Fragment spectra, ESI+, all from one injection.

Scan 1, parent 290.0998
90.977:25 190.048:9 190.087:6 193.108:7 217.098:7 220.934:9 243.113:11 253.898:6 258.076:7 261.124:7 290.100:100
Composition C13H17NNaO5+; not identified further. Another ion of the same compound would help confirm this. Retention 9.1 min.

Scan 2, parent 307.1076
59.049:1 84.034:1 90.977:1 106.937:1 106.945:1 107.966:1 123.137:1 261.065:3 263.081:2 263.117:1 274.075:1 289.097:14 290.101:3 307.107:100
Ion formula probably C18H15N2O3+. Retention 9.1 min.
Peaks: 307.107: C18H15N2O3+ (precursor) | 289.097: C18H13N2O2+ loss of H2O | 263.117: C17H15N2O+ loss of CO2 | 263.081: C16H11N2O2+ loss of C2H4O | 261.065: C16H9N2O2+ loss of C2H6O | 59.049: C3H7O+

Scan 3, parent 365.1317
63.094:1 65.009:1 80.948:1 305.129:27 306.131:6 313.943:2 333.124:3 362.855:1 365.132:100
Composition C15H22N2NaO7+; not identified further. Another ion of the same compound would help confirm this. Retention 9.2 min.

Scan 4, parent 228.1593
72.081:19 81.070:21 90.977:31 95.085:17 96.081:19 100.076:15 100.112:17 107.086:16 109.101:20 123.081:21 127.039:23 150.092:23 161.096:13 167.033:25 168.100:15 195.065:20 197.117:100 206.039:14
Ion formula probably C12H22NO3+. Retention 9.2 min.
Peaks: 197.117: C11H17O3+ loss of CH5N | 161.096: C11H13O+ loss of CH9NO2 | 150.092: C9H12NO+ loss of C3H10O2 | 127.039: C6H7O3+ | 123.081: C8H11O+ | 109.101: C8H13+ | 107.086: C8H11+ | 100.112: C6H14N+ | 100.076: C5H10NO+ | 96.081: C6H10N+ | 95.085: C7H11+ | 81.070: C6H9+ | 72.081: C4H10N+

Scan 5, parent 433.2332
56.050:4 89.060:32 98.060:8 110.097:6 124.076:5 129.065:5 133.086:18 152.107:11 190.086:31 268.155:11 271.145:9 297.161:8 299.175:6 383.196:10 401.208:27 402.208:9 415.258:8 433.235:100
Ion formula probably C23H33N2O6+. Retention 9.2 min.
Peaks: 433.235: C23H33N2O6+ (precursor) | 401.208: C22H29N2O5+ loss of CH4O | 383.196: C22H27N2O4+ loss of CH6O2 | 299.175: C18H23N2O2+ | 297.161: C18H21N2O2+ | 271.145: C16H19N2O2+ | 268.155: C14H22NO4+ | 190.086: C11H12NO2+ | 152.107: C9H14NO+ | 129.065: C5H9N2O2+ | 124.076: C7H10NO+ | 110.097: C7H12N+ | 98.060: C5H8NO+ | 56.050: C3H6N+

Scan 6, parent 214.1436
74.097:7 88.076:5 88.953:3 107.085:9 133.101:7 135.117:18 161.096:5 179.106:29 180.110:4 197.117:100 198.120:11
[M+NH4]+ of C11H16O3; a weak lead is Loliolide, CC1(C)CC(O)CC2(C)OC(=O)C=C12 or something close to it. Retention 9.2 min.
Peaks: 197.117: C11H17O3+ loss of NH3 | 179.106: C11H15O2+ loss of H2O + NH3 | 161.096: C11H13O+ loss of 2 H2O + NH3 | 135.117: C10H15+ loss of CH5NO3 | 133.101: C10H13+ loss of CH7NO3 | 107.085: C8H11+
Structure candidates for C11H16O3 [M+NH4]+, most likely first: 37% Loliolide, CC1(C)CC(O)CC2(C)OC(=O)C=C12 | 7% 8-hydroxy-5,5-dimethyl-4-oxatricyclo[5.2.1.02,6]decan-3-one, CC1(C)OC(=O)C2C3CC(O)C(C3)C21 | 56% other

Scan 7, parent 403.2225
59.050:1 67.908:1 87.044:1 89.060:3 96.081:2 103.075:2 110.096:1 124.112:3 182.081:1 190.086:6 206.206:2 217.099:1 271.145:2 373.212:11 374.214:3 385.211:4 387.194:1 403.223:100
Ion formula probably C22H31N2O5+. Retention 9.2 min.
Peaks: 403.223: C22H31N2O5+ (precursor) | 387.194: C21H27N2O5+ loss of CH4 | 385.211: C22H29N2O4+ loss of H2O | 373.212: C21H29N2O4+ loss of CH2O | 271.145: C16H19N2O2+ | 190.086: C11H12NO2+ | 182.081: C9H12NO3+ | 124.112: C8H14N+ | 110.096: C7H12N+ | 103.075: C5H11O2+ | 96.081: C6H10N+ | 87.044: C4H7O2+ | 59.050: C3H7O+

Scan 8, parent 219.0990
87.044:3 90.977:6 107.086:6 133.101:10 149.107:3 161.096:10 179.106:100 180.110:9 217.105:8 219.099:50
Likely formula C11H16O3 ([M+Na]+, ion C11H16NaO3+). Retention 9.2 min.
Peaks: 219.099: C11H16NaO3+ (precursor) | 179.106: C11H15O2+ loss of HNaO | 161.096: C11H13O+ loss of H3NaO2 | 133.101: C10H13+ loss of CH3NaO3 | 107.086: C8H11+

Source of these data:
Species: Mitragyna speciosa
MS platform: Q Exactive Plus
Method: positive mode, Q Exactive Plus
Material: leaf
Strain: red vein
Data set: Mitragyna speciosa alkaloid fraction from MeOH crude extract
